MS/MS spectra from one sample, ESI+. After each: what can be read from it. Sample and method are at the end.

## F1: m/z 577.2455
72.080 : 83 C4H10N+ | 74.059 : 83 C3H8NO+ | 84.044 : 57 C4H6NO+ | 102.055 : 42 C4H8NO2+ | 217.082 : 100 C8H13N2O5+ | 227.065 : 29 | 229.119 : 25 | 244.094 : 46 | 288.152 : 33 C7H22N5O7+ | 316.151 : 37 C13H22N3O6+
Annotation: Ion C22H37N6O12+, likely [M+H]+ of C22H36N6O12; structure open. Elutes at 2.9 min.
Candidates for C22H36N6O12 [M+H]+, with the chance of each: CC(C)C(NC(=O)C(CC(=O)O)NC(=O)C(N)C(C)O)C(=O)NC(CCC(=O)O)C(=O)NC(CC(N)=O)C(=O)O (in silico): 0.10 | something else: 0.90

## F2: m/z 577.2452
72.080 : 100 C4H10N+ | 74.059 : 64 C3H8NO+ | 84.044 : 65 C4H6NO+ | 171.078 : 25 C10H9N3+• | 217.082 : 74 C8H13N2O5+ | 229.118 : 25 C10H17N2O4+ | 244.094 : 48 | 262.102 : 36 | 316.150 : 27 C13H22N3O6+ | 344.144 : 22
Annotation: Ion C22H37N6O12+, likely [M+H]+ of C22H36N6O12; structure open. Elutes at 2.9 min.
Candidates for C22H36N6O12 [M+H]+, with the chance of each: CC(C)C(NC(=O)C(CC(=O)O)NC(=O)C(N)C(C)O)C(=O)NC(CCC(=O)O)C(=O)NC(CC(N)=O)C(=O)O (in silico): 0.10 | something else: 0.90

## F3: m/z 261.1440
84.045 : 8 C4H6NO+ | 86.096 : 100 C5H12N+ | 87.098 : 6 | 101.071 : 6 C4H9N2O+ | 102.054 : 9 | 115.057 : 7 | 130.049 : 9 | 136.076 : 10 C8H10NO+ | 148.059 : 10 | 195.112 : 15 C10H15N2O2+ (loss of CH6O3)
Annotation: Ion C11H21N2O5+, likely [M+H]+ of C11H20N2O5; structure open. Likely class: Carboxylic acids and derivatives. Elutes at 3.0 min.

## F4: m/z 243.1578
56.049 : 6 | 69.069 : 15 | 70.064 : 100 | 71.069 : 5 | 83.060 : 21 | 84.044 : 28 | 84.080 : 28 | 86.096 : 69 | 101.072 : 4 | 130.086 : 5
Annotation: Low-mass fragments fit 86.096 C5H12N+, 84.080 C5H10N+, 83.060 C4H7N2+, 70.064 C4H8N+, 69.069 C5H9+, 56.049 C3H6N+. Possible markers: 86.096 (leucine or isoleucine immonium), 84.080 (lysine or pipecolate immonium), 70.064 (proline immonium). Elutes at 2.9 min.

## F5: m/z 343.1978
70.064 : 100 C4H8N+ | 72.080 : 14 | 84.043 : 15 | 86.096 : 14 C5H12N+ | 133.062 : 7 | 147.077 : 21 C5H11N2O3+ | 169.133 : 14 | 197.128 : 9 C10H17N2O2+ | 244.128 : 36 C10H18N3O4+ (loss of C5H9NO) | 245.132 : 8
Annotation: Tentatively Val-Pro-Gln, CC(C)C(N)C(=O)N1CCCC1C(=O)NC(CCC(N)=O)C(=O)O or a related isomer (C15H26N4O5, [M+H]+). Likely class: Carboxylic acids and derivatives. Elutes at 2.9 min.
Candidates for C15H26N4O5 [M+H]+, with the chance of each: Val-Pro-Gln, CC(C)C(N)C(=O)N1CCCC1C(=O)NC(CCC(N)=O)C(=O)O: 0.56 | something else: 0.44

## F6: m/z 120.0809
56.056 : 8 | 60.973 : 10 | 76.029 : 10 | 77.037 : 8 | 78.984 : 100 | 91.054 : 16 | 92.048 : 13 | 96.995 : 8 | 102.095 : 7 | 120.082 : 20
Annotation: Ion formula C8H10N+; adduct and structure open. A better scan would help confirm this. Some main peaks are unassigned, so the spectrum may be mixed. Elutes at 3.1 min.

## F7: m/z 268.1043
86.096 : 4 | 94.040 : 3 | 110.035 : 10 C4H4N3O+ | 119.036 : 17 C5H3N4+ | 133.049 : 3 | 136.062 : 31 C5H6N5+ | 137.046 : 100 C5H5N4O+
Annotation: Tentatively Adenosine, Nc1ncnc2c1ncn2C1OC(CO)C(O)C1O or a related isomer (C10H13N5O4, [M+H]+). A better scan would help confirm this. Elutes at 3.0 min.
Candidates for C10H13N5O4 [M+H]+, with the chance of each: Adenosine, Nc1ncnc2c1ncn2C1OC(CO)C(O)C1O: 0.39 | Nc1ncnc2c1ncn2C(CO)OC(C=O)CO: 0.05 | Nc1nncc2c1ncn2C1(O)C(O)COC1CO: 0.04 | something else: 0.52

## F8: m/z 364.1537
56.049 : 41 C3H6N+ | 69.032 : 46 | 74.060 : 100 C3H8NO+ | 84.044 : 64 C4H6NO+ | 116.071 : 44 C5H10NO2+ | 124.039 : 64 C6H6NO2+ | 135.030 : 37 | 151.065 : 41 | 168.066 : 79 C8H10NO3+ | 214.053 : 52 C9H12NO3S+
Annotation: Tentative composition C14H26N3O6S+. Elutes at 2.9 min.
Candidates for C14H25N3O6S [M+H]+, with the chance of each: CC(O)C(N)C(=O)NC(CCS(C)=O)C(=O)N1CCCC1C(=O)O (in silico): 0.05 | CC(O)C(NC(=O)C(N)CCS(C)=O)C(=O)N1CCCC1C(=O)O (in silico): 0.05 | CC(O)C(N)C(=O)N1CCCC1C(=O)NC(CCS(C)=O)C(=O)O (in silico): 0.03 | something else: 0.87

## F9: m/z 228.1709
70.065 : 100 C4H8N+ | 72.079 : 37 | 84.044 : 26 C4H6NO+ | 84.081 : 55 C5H10N+ | 86.096 : 72 C5H12N+ | 110.073 : 38 | 127.087 : 33 C6H11N2O+ | 147.112 : 25 C6H15N2O2+ (loss of C5H7N) | 183.149 : 30 C10H19N2O+ (loss of CH3NO) | 211.143 : 76
Annotation: Ion C11H22N3O2+, likely [M+H]+ of C11H21N3O2; structure open. Elutes at 3.1 min.
Candidates for C11H21N3O2 [M+H]+, with the chance of each: CC(C)CC1NC(=O)C(CCCN)NC1=O (in silico): 0.10 | 3-(4-aminobutyl)-6-propan-2-ylpiperazine-2,5-dione, CC(C)C1NC(=O)C(CCCCN)NC1=O (in silico): 0.04 | something else: 0.86

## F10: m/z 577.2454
72.080 : 100 C4H10N+ | 74.059 : 21 C3H8NO+ | 84.044 : 19 C4H6NO+ | 133.061 : 20 C4H9N2O3+ | 217.082 : 41 | 227.065 : 15 | 229.118 : 15 C10H17N2O4+ | 244.093 : 32 C9H14N3O5+ | 262.104 : 18 C9H16N3O6+ | 316.151 : 20 C13H22N3O6+
Annotation: Ion C22H37N6O12+, likely [M+H]+ of C22H36N6O12; structure open. Elutes at 3.0 min.
Candidates for C22H36N6O12 [M+H]+, with the chance of each: CC(C)C(NC(=O)C(CC(=O)O)NC(=O)C(N)C(C)O)C(=O)NC(CCC(=O)O)C(=O)NC(CC(N)=O)C(=O)O (in silico): 0.10 | something else: 0.90

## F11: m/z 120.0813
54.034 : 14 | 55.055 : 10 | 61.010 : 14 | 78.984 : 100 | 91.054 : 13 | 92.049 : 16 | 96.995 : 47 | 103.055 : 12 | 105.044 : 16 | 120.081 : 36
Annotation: Tentative composition C8H10N+. Some main peaks are unassigned, so the spectrum may be mixed. Elutes at 3.1 min.

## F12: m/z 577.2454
72.080 : 100 C4H10N+ | 74.060 : 30 C3H8NO+ | 84.044 : 48 C4H6NO+ | 126.057 : 19 | 129.066 : 25 C5H9N2O2+ | 217.082 : 74 C8H13N2O5+ | 227.065 : 25 | 244.093 : 49 C9H14N3O5+ | 262.104 : 19 C9H16N3O6+ | 316.151 : 28 C13H22N3O6+
Annotation: Ion C22H37N6O12+, likely [M+H]+ of C22H36N6O12; structure open. Elutes at 2.9 min.
Candidates for C22H36N6O12 [M+H]+, with the chance of each: CC(C)C(NC(=O)C(CC(=O)O)NC(=O)C(N)C(C)O)C(=O)NC(CCC(=O)O)C(=O)NC(CC(N)=O)C(=O)O (in silico): 0.10 | something else: 0.90

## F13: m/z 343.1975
70.065 : 100 C4H8N+ | 71.068 : 12 | 72.081 : 17 C4H10N+ | 86.096 : 28 C5H12N+ | 129.103 : 5 | 147.076 : 19 C5H11N2O3+ | 169.135 : 23 | 183.148 : 14 | 229.113 : 7 | 244.130 : 41 C10H18N3O4+ (loss of C5H9NO)
Annotation: Tentatively Val-Pro-Gln, CC(C)C(N)C(=O)N1CCCC1C(=O)NC(CCC(N)=O)C(=O)O or a related isomer (C15H26N4O5, [M+H]+). Elutes at 2.9 min.
Candidates for C15H26N4O5 [M+H]+, with the chance of each: Val-Pro-Gln, CC(C)C(N)C(=O)N1CCCC1C(=O)NC(CCC(N)=O)C(=O)O: 0.55 | something else: 0.45

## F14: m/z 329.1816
55.054 : 7 C4H7+ | 70.065 : 100 C4H8N+ | 72.080 : 37 C4H10N+ | 84.081 : 6 C5H10N+ | 133.060 : 11 C4H9N2O3+ | 169.134 : 8 C9H17N2O+ | 197.127 : 7 | 213.088 : 7 C9H13N2O4+ | 230.113 : 71 C9H16N3O4+ (loss of C5H9NO) | 231.117 : 9
Annotation: Tentatively Val-Pro-Asn, CC(C)C(N)C(=O)N1CCCC1C(=O)NC(CC(N)=O)C(=O)O or a related isomer (C14H24N4O5, [M+H]+). Elutes at 2.9 min.
Candidates for C14H24N4O5 [M+H]+, with the chance of each: Val-Pro-Asn, CC(C)C(N)C(=O)N1CCCC1C(=O)NC(CC(N)=O)C(=O)O: 0.51 | something else: 0.49

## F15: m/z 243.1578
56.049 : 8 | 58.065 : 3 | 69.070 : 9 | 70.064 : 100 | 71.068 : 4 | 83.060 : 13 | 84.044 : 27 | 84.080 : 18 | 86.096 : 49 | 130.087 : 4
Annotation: Low-mass fragments fit 86.096 C5H12N+, 84.080 C5H10N+, 83.060 C4H7N2+, 70.064 C4H8N+, 69.070 C5H9+. Possible markers: 86.096 (leucine or isoleucine immonium), 84.080 (lysine or pipecolate immonium), 70.064 (proline immonium). Elutes at 2.9 min.

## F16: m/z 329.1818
55.054 : 9 C4H7+ | 70.065 : 100 C4H8N+ | 71.067 : 8 | 72.080 : 20 C4H10N+ | 133.062 : 10 C4H9N2O3+ | 169.134 : 7 C9H17N2O+ | 197.131 : 7 | 213.088 : 9 C9H13N2O4+ | 230.114 : 52 C9H16N3O4+ (loss of C5H9NO) | 231.116 : 13
Annotation: Tentatively Val-Pro-Asn, CC(C)C(N)C(=O)N1CCCC1C(=O)NC(CC(N)=O)C(=O)O or a related isomer (C14H24N4O5, [M+H]+). Elutes at 2.9 min.
Candidates for C14H24N4O5 [M+H]+, with the chance of each: Val-Pro-Asn, CC(C)C(N)C(=O)N1CCCC1C(=O)NC(CC(N)=O)C(=O)O: 0.51 | something else: 0.49

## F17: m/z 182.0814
84.081 : 9 C5H10N+ (loss of C4H2O3) | 91.055 : 92 C7H7+ (loss of C2H5NO3) | 92.057 : 11 | 95.049 : 14 C6H7O+ (loss of C3H5NO2) | 97.969 : 15 | 110.071 : 32 | 119.049 : 100 C8H7O+ (loss of CH5NO2) | 123.045 : 14 C7H7O2+ (loss of C2H5NO) | 136.076 : 85 C8H10NO+ (loss of CH2O2) | 137.085 : 12
Annotation: [M+H]+ of C9H11NO3; best candidate, uncertain: Tyrosine, NC(Cc1ccc(O)cc1)C(=O)O. Elutes at 3.0 min.
Candidates for C9H11NO3 [M+H]+, with the chance of each: Tyrosine, NC(Cc1ccc(O)cc1)C(=O)O: 0.51 | o-Tyrosine, NC(Cc1ccccc1O)C(=O)O: 0.27 | something else: 0.22

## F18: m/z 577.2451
72.080 : 100 C4H10N+ | 74.059 : 32 C3H8NO+ | 84.044 : 23 C4H6NO+ | 133.061 : 19 C4H9N2O3+ | 171.077 : 14 C7H11N2O3+ | 217.082 : 80 C8H13N2O5+ | 229.118 : 38 C10H17N2O4+ | 244.094 : 36 C9H14N3O5+ | 262.104 : 30 C9H16N3O6+ | 316.151 : 31 C13H22N3O6+
Annotation: Ion C22H37N6O12+, likely [M+H]+ of C22H36N6O12; structure open. Elutes at 3.0 min.
Candidates for C22H36N6O12 [M+H]+, with the chance of each: CC(C)C(NC(=O)C(CC(=O)O)NC(=O)C(N)C(C)O)C(=O)NC(CCC(=O)O)C(=O)NC(CC(N)=O)C(=O)O (in silico): 0.10 | something else: 0.90

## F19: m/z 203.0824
82.028 : 13 | 84.079 : 11 | 86.096 : 22 | 105.045 : 11 C6H5N2+ (loss of C5H6O2) | 112.113 : 9 | 132.042 : 10 | 157.076 : 8 C10H9N2+ (loss of CH2O2) | 158.057 : 12 | 185.071 : 100 C11H9N2O+ (loss of H2O) | 203.080 : 24 precursor
Annotation: [M+H]+ of C11H10N2O2; best candidate, uncertain: Vasicinone, O=c1c2ccccc2nc2n1CCC2O. Elutes at 3.0 min.
Candidates for C11H10N2O2 [M+H]+, with the chance of each: Vasicinone, O=c1c2ccccc2nc2n1CCC2O: 0.61 | something else: 0.39

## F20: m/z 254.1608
70.065 : 27 C4H8N+ | 98.060 : 8 C5H8NO+ | 122.097 : 7 C8H12N+ | 125.072 : 12 C6H9N2O+ | 166.135 : 4 | 167.118 : 17 C9H15N2O+ (loss of C2H5N3O) | 194.129 : 51 C10H16N3O+ (loss of CH4N2O) | 195.113 : 100 C10H15N2O2+ (loss of CH5N3) | 196.116 : 7 | 254.161 : 55 precursor
Annotation: Tentatively Verpacamide A, NC(N)=NCCCC1NC(=O)C2CCCN2C1=O or a related isomer (C11H19N5O2, [M+H]+). Likely class: Carboxylic acids and derivatives. Elutes at 2.9 min.
Candidates for C11H19N5O2 [M+H]+, with the chance of each: Verpacamide A, NC(N)=NCCCC1NC(=O)C2CCCN2C1=O: 0.58 | something else: 0.42

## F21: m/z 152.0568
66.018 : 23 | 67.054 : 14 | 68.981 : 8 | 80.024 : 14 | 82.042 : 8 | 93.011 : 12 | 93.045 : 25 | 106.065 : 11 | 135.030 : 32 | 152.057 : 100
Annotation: Ion formula C5H6N5O+; adduct and structure open. Elutes at 3.1 min.

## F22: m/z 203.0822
77.037 : 18 | 84.081 : 11 | 86.096 : 19 | 113.037 : 10 | 116.976 : 8 | 132.045 : 9 C8H6NO+ (loss of C3H5NO) | 155.060 : 7 C10H7N2+ (loss of CH4O2) | 185.071 : 100 C11H9N2O+ (loss of H2O) | 186.073 : 24 | 203.082 : 29 precursor
Annotation: [M+H]+ of C11H10N2O2; best candidate, uncertain: Vasicinone, O=c1c2ccccc2nc2n1CCC2O. Elutes at 3.0 min.
Candidates for C11H10N2O2 [M+H]+, with the chance of each: Vasicinone, O=c1c2ccccc2nc2n1CCC2O: 0.57 | something else: 0.43

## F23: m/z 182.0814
65.038 : 26 C5H5+ | 86.096 : 23 | 91.054 : 100 C7H7+ (loss of C2H5NO3) | 97.969 : 16 | 103.053 : 10 | 105.047 : 14 | 119.049 : 58 C8H7O+ (loss of CH5NO2) | 120.056 : 8 | 123.046 : 12 | 136.076 : 57 C8H10NO+ (loss of CH2O2)
Annotation: [M+H]+ of C9H11NO3; best candidate, uncertain: Tyrosine, NC(Cc1ccc(O)cc1)C(=O)O. Likely class: Carboxylic acids and derivatives. Elutes at 3.1 min.
Candidates for C9H11NO3 [M+H]+, with the chance of each: Tyrosine, NC(Cc1ccc(O)cc1)C(=O)O: 0.52 | o-Tyrosine, NC(Cc1ccccc1O)C(=O)O: 0.27 | something else: 0.21

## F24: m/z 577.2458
72.080 : 100 C4H10N+ | 74.059 : 80 C3H8NO+ | 84.044 : 56 | 133.062 : 26 C4H9N2O3+ | 189.087 : 27 C7H13N2O4+ | 217.082 : 94 | 229.119 : 33 | 244.093 : 47 C9H14N3O5+ | 262.104 : 35 C9H16N3O6+ | 316.150 : 35 C13H22N3O6+
Annotation: Ion C22H37N6O12+, likely [M+H]+ of C22H36N6O12; structure open. Elutes at 3.0 min.
Candidates for C22H36N6O12 [M+H]+, with the chance of each: CC(C)C(NC(=O)C(CC(=O)O)NC(=O)C(N)C(C)O)C(=O)NC(CCC(=O)O)C(=O)NC(CC(N)=O)C(=O)O (in silico): 0.10 | something else: 0.90

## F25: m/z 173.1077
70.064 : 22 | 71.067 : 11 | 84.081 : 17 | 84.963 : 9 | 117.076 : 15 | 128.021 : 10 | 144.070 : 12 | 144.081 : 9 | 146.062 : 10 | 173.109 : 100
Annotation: Tentative composition C11H13N2+. A better scan would help confirm this. Elutes at 3.0 min.

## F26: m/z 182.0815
56.050 : 7 C3H6N+ | 65.039 : 12 C5H5+ | 91.055 : 100 C7H7+ (loss of C2H5NO3) | 92.058 : 17 | 97.969 : 8 | 103.055 : 8 C8H7+ (loss of CH5NO3) | 110.075 : 10 | 116.932 : 8 | 119.049 : 52 C8H7O+ (loss of CH5NO2) | 136.077 : 52 C8H10NO+ (loss of CH2O2)
Annotation: [M+H]+ of C9H11NO3; best candidate, uncertain: Tyrosine, NC(Cc1ccc(O)cc1)C(=O)O. Likely class: Carboxylic acids and derivatives. Elutes at 3.0 min.
Candidates for C9H11NO3 [M+H]+, with the chance of each: Tyrosine, NC(Cc1ccc(O)cc1)C(=O)O: 0.52 | o-Tyrosine, NC(Cc1ccccc1O)C(=O)O: 0.27 | something else: 0.21

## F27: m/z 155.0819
57.044 : 8 C2H5N2+ (loss of C5H6O2) | 67.041 : 6 | 70.065 : 100 C4H8N+ (loss of C3H3NO2) | 82.064 : 25 C5H8N+ (loss of C2H3NO2) | 85.040 : 4 C3H5N2O+ (loss of C4H6O) | 88.935 : 4 | 99.090 : 7 | 108.082 : 9 | 127.086 : 22 C6H11N2O+ (loss of CO) | 155.082 : 97 precursor
Annotation: [M+H]+ of C7H10N2O2; probably Cyclo-prolylglycine, O=C1NCC(=O)N2CCCC12 or a near isomer. Likely class: Carboxylic acids and derivatives. Elutes at 3.0 min.
Candidates for C7H10N2O2 [M+H]+, with the chance of each: Cyclo-prolylglycine, O=C1NCC(=O)N2CCCC12: 0.87 | something else: 0.13

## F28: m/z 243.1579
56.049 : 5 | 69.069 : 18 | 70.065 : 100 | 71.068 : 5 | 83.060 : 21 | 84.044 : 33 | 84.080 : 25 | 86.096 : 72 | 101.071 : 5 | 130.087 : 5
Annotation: Low-mass fragments fit 86.096 C5H12N+, 84.080 C5H10N+, 83.060 C4H7N2+, 70.065 C4H8N+, 69.069 C5H9+, 56.049 C3H6N+. Possible markers: 86.096 (leucine or isoleucine immonium), 84.080 (lysine or pipecolate immonium), 70.065 (proline immonium). Elutes at 3.0 min.

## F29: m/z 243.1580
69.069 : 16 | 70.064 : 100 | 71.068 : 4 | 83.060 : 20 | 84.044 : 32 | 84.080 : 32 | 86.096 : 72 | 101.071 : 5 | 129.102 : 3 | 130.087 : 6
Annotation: Low-mass fragments fit 86.096 C5H12N+, 84.080 C5H10N+, 83.060 C4H7N2+, 70.064 C4H8N+, 69.069 C5H9+. Possible markers: 86.096 (leucine or isoleucine immonium), 84.080 (lysine or pipecolate immonium), 70.064 (proline immonium). Elutes at 2.9 min.

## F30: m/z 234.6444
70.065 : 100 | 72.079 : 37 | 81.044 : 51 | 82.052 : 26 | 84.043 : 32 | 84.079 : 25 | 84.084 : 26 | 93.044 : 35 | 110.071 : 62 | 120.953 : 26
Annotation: Unassigned. Elutes at 3.0 min.

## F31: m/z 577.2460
72.081 : 100 C4H10N+ | 74.023 : 17 C2H4NO2+ | 129.067 : 27 C5H9N2O2+ | 133.062 : 30 C4H9N2O3+ | 171.074 : 16 C5H9N5O2+• | 217.082 : 49 C8H13N2O5+ | 229.120 : 33 | 244.093 : 27 C9H14N3O5+ | 262.104 : 25 C9H16N3O6+ | 316.153 : 24
Annotation: Ion C22H37N6O12+, likely [M+H]+ of C22H36N6O12; structure open. Elutes at 2.9 min.
Candidates for C22H36N6O12 [M+H]+, with the chance of each: CC(C)C(NC(=O)C(CC(=O)O)NC(=O)C(N)C(C)O)C(=O)NC(CCC(=O)O)C(=O)NC(CC(N)=O)C(=O)O (in silico): 0.10 | something else: 0.90

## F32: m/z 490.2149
60.044 : 32 C2H6NO+ | 70.064 : 65 | 84.043 : 21 | 86.096 : 20 C5H12N+ | 102.054 : 39 C4H8NO2+ | 171.076 : 16 C7H11N2O3+ | 203.103 : 100 C8H15N2O4+ | 217.081 : 44 C8H13N2O5+ | 217.119 : 73 C9H17N2O4+ | 274.141 : 14 C11H20N3O5+
Annotation: Ion C19H32N5O10+, likely [M+H]+ of C19H31N5O10; structure open. A better scan would help confirm this. Elutes at 3.1 min.

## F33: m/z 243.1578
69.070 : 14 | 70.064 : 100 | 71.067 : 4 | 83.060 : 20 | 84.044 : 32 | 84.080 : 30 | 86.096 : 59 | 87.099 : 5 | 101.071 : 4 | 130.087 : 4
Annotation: Low-mass fragments fit 86.096 C5H12N+, 84.080 C5H10N+, 83.060 C4H7N2+, 70.064 C4H8N+, 69.070 C5H9+. Possible markers: 86.096 (leucine or isoleucine immonium), 84.080 (lysine or pipecolate immonium), 70.064 (proline immonium). Elutes at 2.9 min.

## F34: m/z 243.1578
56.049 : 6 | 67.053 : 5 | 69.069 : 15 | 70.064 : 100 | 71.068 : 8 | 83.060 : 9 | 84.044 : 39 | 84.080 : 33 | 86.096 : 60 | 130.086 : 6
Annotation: Low-mass fragments fit 86.096 C5H12N+, 84.080 C5H10N+, 83.060 C4H7N2+, 70.064 C4H8N+, 56.049 C3H6N+. Possible markers: 86.096 (leucine or isoleucine immonium), 84.080 (lysine or pipecolate immonium), 70.064 (proline immonium). Elutes at 2.9 min.

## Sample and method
Source: Pseudomonas aeruginosa
Acquired on: timsTOF Pro
Method: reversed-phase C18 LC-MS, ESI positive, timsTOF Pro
Medium: LB medium
Time: grown to OD600 about 2
Extract: methanol
Material: bacterial cell pellet
Strain: isolate F1764
Project: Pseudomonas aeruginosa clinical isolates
